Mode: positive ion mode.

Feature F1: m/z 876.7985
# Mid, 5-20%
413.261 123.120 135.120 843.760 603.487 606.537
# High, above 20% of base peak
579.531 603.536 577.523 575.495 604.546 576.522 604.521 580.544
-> Composition C55H106NO6+; not identified further. Likely class: Glycerolipids. A better scan would help confirm this. It comes off at 9.1 min. Collision energy 20.

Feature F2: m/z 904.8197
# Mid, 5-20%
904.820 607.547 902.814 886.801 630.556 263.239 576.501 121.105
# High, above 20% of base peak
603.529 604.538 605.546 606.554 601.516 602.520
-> Composition C57H108NO6+; not identified further. The selected precursor is its M+2 isotope peak. It comes off at 9.0 min. Collision energy 20.

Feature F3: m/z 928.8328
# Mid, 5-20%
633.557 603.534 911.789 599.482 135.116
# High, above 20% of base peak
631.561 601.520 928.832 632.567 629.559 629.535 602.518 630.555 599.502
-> Composition C59H110NO6+; not identified further. Likely class: Glycerolipids. A better scan would help confirm this. It comes off at 9.1 min. Collision energy 20.

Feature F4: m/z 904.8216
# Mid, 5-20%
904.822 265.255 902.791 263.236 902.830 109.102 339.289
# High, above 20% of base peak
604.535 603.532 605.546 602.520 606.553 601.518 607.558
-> Composition C57H108NO6+; not identified further. The selected precursor is its M+2 isotope peak. It comes off at 9.0 min. Collision energy 20.

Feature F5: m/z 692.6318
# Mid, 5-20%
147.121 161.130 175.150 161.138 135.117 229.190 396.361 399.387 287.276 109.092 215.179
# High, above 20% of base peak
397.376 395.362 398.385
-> Ion C47H82NO2+, likely [M+NH4]+ of C47H78O2; structure open. Some main peaks are unassigned, so the spectrum may be mixed. It comes off at 9.0 min. Collision energy 20.

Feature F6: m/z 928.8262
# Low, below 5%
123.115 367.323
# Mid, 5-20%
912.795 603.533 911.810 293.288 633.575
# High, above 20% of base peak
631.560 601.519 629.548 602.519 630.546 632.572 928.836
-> Composition C59H110NO6+; not identified further. Likely class: Glycerolipids. It comes off at 9.0 min. Collision energy 20.

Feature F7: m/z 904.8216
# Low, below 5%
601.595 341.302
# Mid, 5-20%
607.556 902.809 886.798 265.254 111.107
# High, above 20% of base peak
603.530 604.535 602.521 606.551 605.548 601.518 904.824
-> Composition C57H108NO6+; not identified further. The selected precursor is its M+2 isotope peak. It comes off at 9.0 min. Collision energy 20.

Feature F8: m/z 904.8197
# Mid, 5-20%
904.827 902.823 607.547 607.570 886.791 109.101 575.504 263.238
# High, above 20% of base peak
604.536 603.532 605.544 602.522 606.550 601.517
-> Composition C57H108NO6+; not identified further. The selected precursor is its M+2 isotope peak. It comes off at 9.0 min. Collision energy 20.

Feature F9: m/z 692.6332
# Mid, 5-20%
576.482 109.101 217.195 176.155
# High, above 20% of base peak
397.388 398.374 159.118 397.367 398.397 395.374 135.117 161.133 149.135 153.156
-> Composition C47H82NO2+; not identified further. A better scan would help confirm this. It comes off at 9.1 min. Collision energy 20.

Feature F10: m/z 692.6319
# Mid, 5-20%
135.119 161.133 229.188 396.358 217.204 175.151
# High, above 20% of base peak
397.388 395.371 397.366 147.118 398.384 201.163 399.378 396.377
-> Composition C47H82NO2+; not identified further. A better scan would help confirm this. Some main peaks are unassigned, so the spectrum may be mixed. It comes off at 9.0 min. Collision energy 20.

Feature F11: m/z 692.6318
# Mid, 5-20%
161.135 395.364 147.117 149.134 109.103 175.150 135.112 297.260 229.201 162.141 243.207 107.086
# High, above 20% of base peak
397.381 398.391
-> Ion C47H82NO2+, likely [M+NH4]+ of C47H78O2; structure open. Likely class: Steroids and steroid derivatives. A better scan would help confirm this. It comes off at 9.0 min. Collision energy 20.
Chance of each structure for C47H78O2 [M+NH4]+: SE 29:1/18:3, CCC=CCC=CCC=CCCCCCCCC(=O)OC1CCC2(C)C(=CCC3C2CCC2(C)C(C(C)CCC(CC)C(C)C)CCC32)C1, p=0.19; CCCCCC=CCC=CCC=CCCCCC(=O)OC1CCC2(C)C(=CCC3C2CCC2(C)C(C(C)CCC(CC)C(C)C)CCC32)C1, p=0.11; CCC=CCC=CCC=CCCCCCCCCC(=O)OC1CCC2(C)C(=CCC3C2CCC2(C)C(C(C)CCC(C)C(C)C)CCC32)C1, p=0.08; other, p=0.62

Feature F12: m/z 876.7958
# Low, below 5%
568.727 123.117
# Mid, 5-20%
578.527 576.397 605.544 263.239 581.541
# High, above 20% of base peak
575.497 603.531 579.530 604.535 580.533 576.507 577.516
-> Composition C55H106NO6+; not identified further. A better scan would help confirm this. It comes off at 9.0 min. Collision energy 20.

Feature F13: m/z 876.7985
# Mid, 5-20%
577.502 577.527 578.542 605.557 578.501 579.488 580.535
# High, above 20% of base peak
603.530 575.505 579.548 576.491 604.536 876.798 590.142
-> Composition C55H106NO6+; not identified further. A better scan would help confirm this. It comes off at 9.0 min. Collision energy 20.

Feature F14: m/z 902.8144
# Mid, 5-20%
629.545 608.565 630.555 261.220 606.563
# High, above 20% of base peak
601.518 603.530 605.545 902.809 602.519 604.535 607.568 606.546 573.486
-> Composition C57H108NO6+; not identified further. A better scan would help confirm this. It comes off at 9.1 min. Collision energy 20.

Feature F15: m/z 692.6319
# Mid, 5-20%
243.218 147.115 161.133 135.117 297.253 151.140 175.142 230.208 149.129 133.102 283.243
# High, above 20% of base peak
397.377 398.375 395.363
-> Composition C47H82NO2+; not identified further. A better scan would help confirm this. Some main peaks are unassigned, so the spectrum may be mixed. It comes off at 9.0 min. Collision energy 20.

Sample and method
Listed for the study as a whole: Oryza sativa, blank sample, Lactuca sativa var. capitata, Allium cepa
Mass spectrometer: Waters Xevo G2 Q-Tof
Sample metadata: tissue: spike inflorescence; organism: Zingiber mioga
Dataset: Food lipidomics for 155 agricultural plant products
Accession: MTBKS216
